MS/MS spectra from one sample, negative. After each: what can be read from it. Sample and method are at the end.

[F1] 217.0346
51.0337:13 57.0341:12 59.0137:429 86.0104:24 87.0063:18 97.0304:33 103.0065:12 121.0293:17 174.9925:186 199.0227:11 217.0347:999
Small ions: 97.0304 C5H5O2-, 59.0137 C2H3O2-. It comes off at 690 s. Collision energy 30.

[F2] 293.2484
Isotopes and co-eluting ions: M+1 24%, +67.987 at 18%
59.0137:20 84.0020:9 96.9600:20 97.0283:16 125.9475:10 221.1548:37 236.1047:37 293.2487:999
Best ion formula, uncertain: C19H33O2-. It comes off at 690 s. Collision energy 30.

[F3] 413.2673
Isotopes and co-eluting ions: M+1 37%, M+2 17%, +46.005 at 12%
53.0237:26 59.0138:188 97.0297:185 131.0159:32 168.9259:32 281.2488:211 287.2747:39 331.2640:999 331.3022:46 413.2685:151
Ranked ion formulas (unconfirmed): C26H37O4- (77% of fragment height). Small ions: 59.0138 C2H3O2-. It comes off at 705 s. Collision energy 30.

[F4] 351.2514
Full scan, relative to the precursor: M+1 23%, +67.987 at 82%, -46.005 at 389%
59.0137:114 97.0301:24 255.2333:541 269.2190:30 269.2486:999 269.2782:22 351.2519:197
Small ions: 59.0137 C2H3O2-. It comes off at 708 s. Collision energy 30.

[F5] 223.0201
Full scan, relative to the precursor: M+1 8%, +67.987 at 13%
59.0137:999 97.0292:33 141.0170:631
Reads as salt cluster ion (C6H9O6Na2-). It comes off at 720 s. Collision energy 30.

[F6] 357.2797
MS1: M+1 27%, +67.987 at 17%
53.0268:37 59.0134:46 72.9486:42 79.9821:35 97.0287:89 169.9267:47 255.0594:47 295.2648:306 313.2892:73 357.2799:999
Best ion formula, uncertain: C24H37O2-. It comes off at 721 s. Collision energy 30.

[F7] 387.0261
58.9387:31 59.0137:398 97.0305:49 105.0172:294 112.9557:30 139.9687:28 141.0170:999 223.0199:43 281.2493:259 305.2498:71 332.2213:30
Reads as salt cluster ion (C10H15O10Na4-). The spectrum may be mixed. It comes off at 724 s. Collision energy 30.

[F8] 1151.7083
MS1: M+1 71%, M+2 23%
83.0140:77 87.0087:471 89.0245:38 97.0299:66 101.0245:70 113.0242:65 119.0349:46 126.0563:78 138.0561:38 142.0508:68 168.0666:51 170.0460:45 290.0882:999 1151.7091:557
Likely formula C57H104N2O21 ([M-H]-, ion C57H103N2O21-). It comes off at 728 s. Collision energy 30.
Structure candidates for C57H104N2O21 [M-H]-, most likely first: GM3 d18:1/16:0, CCCCCCCCCCCCCC=CC(O)C(COC1OC(CO)C(OC2OC(CO)C(O)C(OC3(C(=O)O)CC(O)C(NC(C)=O)C(C(O)C(O)CO)O3)C2O)C(O)C1O)NC(=O)CCCCCCCCCCCCCCC 0.30 | GM3 d20:1/14:0, CCCCCCCCCCCCCCCC=CC(O)C(COC1OC(CO)C(OC2OC(CO)C(O)C(OC3(C(=O)O)CC(O)C(NC(C)=O)C(C(O)C(O)CO)O3)C2O)C(O)C1O)NC(=O)CCCCCCCCCCCCC 0.10 | CCCCCCCCCCCCCCC=CC(O)C(COC1OC(CO)C(OC2OC(CO)C(O)C(OC3(C(=O)O)CC(O)C(NC(C)=O)C(C(O)C(O)CO)O3)C2O)C(O)C1O)NC(=O)CCCCCCCCCCCCCC 0.03 | CCCCCCCCCC=CC(O)C(COC1OC(CO)C(OC2OC(CO)C(O)C(OC3(C(=O)O)CC(O)C(NC(C)=O)C(C(O)C(O)CO)O3)C2O)C(O)C1O)NC(=O)CCCCCCCCCCCCCCCCCCC 0.03 | other 0.54
Peak formulas, by exact mass: m/z 1151.7091 precursor | m/z 290.0882 C11H16NO8- | m/z 170.0460 C7H8NO4- | m/z 168.0666 C8H10NO3- | m/z 142.0508 C6H8NO3- | m/z 126.0563 C6H8NO2- | m/z 119.0349 C4H7O4- | m/z 113.0242 C5H5O3- | m/z 101.0245 C4H5O3- | m/z 97.0299 C5H5O2- | m/z 87.0087 C3H3O3- | m/z 83.0140 C4H3O2-

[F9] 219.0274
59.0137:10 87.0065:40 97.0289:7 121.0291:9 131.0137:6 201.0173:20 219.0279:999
Losses from the precursor: H2O to 201.0173. Small ions: 59.0137 C2H3O2-. It comes off at 734 s. Collision energy 30.

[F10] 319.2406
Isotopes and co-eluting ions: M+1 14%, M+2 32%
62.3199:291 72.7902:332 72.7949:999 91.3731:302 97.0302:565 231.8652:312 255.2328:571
Best ion formula, uncertain: C18H36ClO2-. Much of the strong signal is not assigned to this ion. It comes off at 734 s. Collision energy 30.

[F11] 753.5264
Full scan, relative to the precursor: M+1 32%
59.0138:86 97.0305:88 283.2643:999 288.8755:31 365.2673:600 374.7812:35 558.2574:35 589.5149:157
Small ions: 97.0305 C5H5O2-, 59.0138 C2H3O2-. It comes off at 737 s. Collision energy 30.

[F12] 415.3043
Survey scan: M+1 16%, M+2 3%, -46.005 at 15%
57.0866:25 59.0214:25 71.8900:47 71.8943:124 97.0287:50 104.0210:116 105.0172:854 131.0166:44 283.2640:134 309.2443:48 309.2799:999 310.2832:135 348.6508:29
Unassigned. It comes off at 745 s. Collision energy 30.

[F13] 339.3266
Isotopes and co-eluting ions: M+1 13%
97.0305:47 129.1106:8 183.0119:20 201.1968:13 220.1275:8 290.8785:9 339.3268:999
Best ion formula, uncertain: C22H43O2-. It comes off at 750 s. Collision energy 30.

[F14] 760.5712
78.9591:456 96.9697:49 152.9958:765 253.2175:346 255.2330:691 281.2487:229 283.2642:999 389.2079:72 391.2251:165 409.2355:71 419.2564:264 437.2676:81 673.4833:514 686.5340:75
[M+CH3COO]- of SM 34:2;O2, C39H77N2O6P. The selected precursor is its M+1 isotope peak. The spectrum may be mixed. It comes off at 770 s. Collision energy 30.

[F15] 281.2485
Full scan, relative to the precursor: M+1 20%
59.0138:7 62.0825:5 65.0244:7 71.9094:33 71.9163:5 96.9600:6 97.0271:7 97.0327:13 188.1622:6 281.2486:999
Best ion formula, uncertain: C18H33O2-. May be an in-source fragment. It comes off at 779 s. Collision energy 30.

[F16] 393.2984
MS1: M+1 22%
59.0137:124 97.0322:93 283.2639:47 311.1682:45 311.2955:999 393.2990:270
Ranked ion formulas (unconfirmed): C19H42ClN4O2- (75% of fragment height). Top candidate: [M-H]- of C19H43ClN4O2. Small ions: 59.0137 C2H3O2-. It comes off at 783 s. Collision energy 30.

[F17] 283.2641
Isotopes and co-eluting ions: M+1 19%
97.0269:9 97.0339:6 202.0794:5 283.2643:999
Best ion formula, uncertain: C18H35O2-. May be an in-source fragment. It comes off at 787 s. Collision energy 30.

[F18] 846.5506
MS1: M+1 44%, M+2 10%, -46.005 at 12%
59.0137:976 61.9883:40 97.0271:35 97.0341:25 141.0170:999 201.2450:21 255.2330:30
Best ion formula, uncertain: C44H81NO12P-. Another ion of the same compound would help confirm this. Much of the strong signal is not assigned to this ion. It comes off at 787 s. Collision energy 30.

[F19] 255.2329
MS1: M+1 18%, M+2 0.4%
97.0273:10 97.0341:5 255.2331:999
Ion formula C16H31O2-; adduct and structure open. May be an in-source fragment. It comes off at 790 s. Collision energy 30.

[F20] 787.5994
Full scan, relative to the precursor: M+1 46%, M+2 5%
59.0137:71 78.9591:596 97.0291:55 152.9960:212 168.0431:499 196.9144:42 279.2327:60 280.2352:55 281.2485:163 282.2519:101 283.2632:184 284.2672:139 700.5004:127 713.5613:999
Probably SM 36:2;O2, C41H81N2O6P, as [M+CH3COO]-. It comes off at 793 s. Collision energy 30.
Peak formulas, by exact mass: m/z 713.5613 C40H78N2O6P- loss of C3H6O2 | m/z 700.5004 C39H73O8P-• | m/z 283.2632 C18H35O2- | m/z 281.2485 C18H33O2- | m/z 279.2327 C18H31O2- | m/z 168.0431 C4H11NO4P- | m/z 152.9960 C3H6O5P- | m/z 97.0291 C5H5O2- | m/z 78.9591 O3P- | m/z 59.0137 C2H3O2-

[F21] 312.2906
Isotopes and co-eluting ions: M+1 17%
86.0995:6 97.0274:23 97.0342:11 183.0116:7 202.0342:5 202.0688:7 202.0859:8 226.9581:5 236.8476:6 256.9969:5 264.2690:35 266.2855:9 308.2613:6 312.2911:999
Best ion formula, uncertain: C19H38NO2-. It comes off at 826 s. Collision energy 30.

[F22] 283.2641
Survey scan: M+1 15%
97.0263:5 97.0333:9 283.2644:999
Best ion formula, uncertain: C18H35O2-. May be an in-source fragment. It comes off at 830 s. Collision energy 30.

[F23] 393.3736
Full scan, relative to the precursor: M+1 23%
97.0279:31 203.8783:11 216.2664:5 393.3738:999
Best ion formula, uncertain: C26H49O2-. It comes off at 853 s. Collision energy 30.

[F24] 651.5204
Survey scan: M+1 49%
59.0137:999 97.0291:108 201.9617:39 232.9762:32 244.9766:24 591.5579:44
Best ion formula, uncertain: C39H71O7-. A better scan would help confirm this. It comes off at 861 s. Collision energy 30.
Peak formulas, by exact mass: m/z 97.0291 C5H5O2- | m/z 59.0137 C2H3O2-

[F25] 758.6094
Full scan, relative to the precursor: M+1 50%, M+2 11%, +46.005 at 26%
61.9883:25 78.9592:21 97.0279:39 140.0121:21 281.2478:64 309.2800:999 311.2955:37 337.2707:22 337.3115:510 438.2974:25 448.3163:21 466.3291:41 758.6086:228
Probably PE O-38:1, C43H86NO7P, as [M-H]-. It comes off at 887 s. Collision energy 30.
Peak formulas, by exact mass: m/z 758.6086 precursor | m/z 466.3291 C23H49NO6P- | m/z 337.3115 C22H41O2- | m/z 309.2800 C20H37O2- | m/z 281.2478 C18H33O2-

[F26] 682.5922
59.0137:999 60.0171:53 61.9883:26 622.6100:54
Small ions: 59.0137 C2H3O2-. The spectrum may be mixed. It comes off at 889 s. Collision energy 30.

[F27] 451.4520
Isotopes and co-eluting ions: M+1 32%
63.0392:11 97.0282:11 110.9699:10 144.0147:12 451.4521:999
Best ion formula, uncertain: C30H59O2-. It comes off at 906 s. Collision energy 30.

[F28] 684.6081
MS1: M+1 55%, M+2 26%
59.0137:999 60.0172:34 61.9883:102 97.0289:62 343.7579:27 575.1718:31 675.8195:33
Ranked ion formulas (unconfirmed): C41H83NO4P- (69% of fragment height). Small ions: 59.0137 C2H3O2-. It comes off at 908 s. Collision energy 30.

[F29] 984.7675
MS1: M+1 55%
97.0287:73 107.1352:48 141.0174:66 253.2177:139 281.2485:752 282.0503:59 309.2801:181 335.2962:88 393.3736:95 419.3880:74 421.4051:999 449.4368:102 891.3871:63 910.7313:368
Likely formula C54H104NO8P ([M+CH3COO]-, ion C56H107NO10P-). It comes off at 915 s. Collision energy 30.
Peak formulas, by exact mass: m/z 449.4368 C30H57O2- | m/z 421.4051 C28H53O2- | m/z 419.3880 C28H51O2- | m/z 393.3736 C26H49O2- | m/z 335.2962 C22H39O2- | m/z 309.2801 C20H37O2- | m/z 281.2485 C18H33O2- | m/z 253.2177 C16H29O2- | m/z 97.0287 C5H5O2-

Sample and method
Organism or sample type: Mus musculus
Mass spectrometer: Thermo Q Exactive Plus Orbitrap
Time: 48 hours after transfection
Method: negative ionization, reversed phase lipidomics
Material: Neuro2A cells
Strain: N2A Piezo1 knockout cell line
Sample metadata: chromatography: Reversed phase; Agilent InfinityLab Poroshell 120 EC-C18 (100 x 3mm,2.7um)
Data set: Analysis of lipid profiles of N2A-Pz1-KO cells expressing tdTOMATO-vector (mock), TMEM120A, or TMEM120B
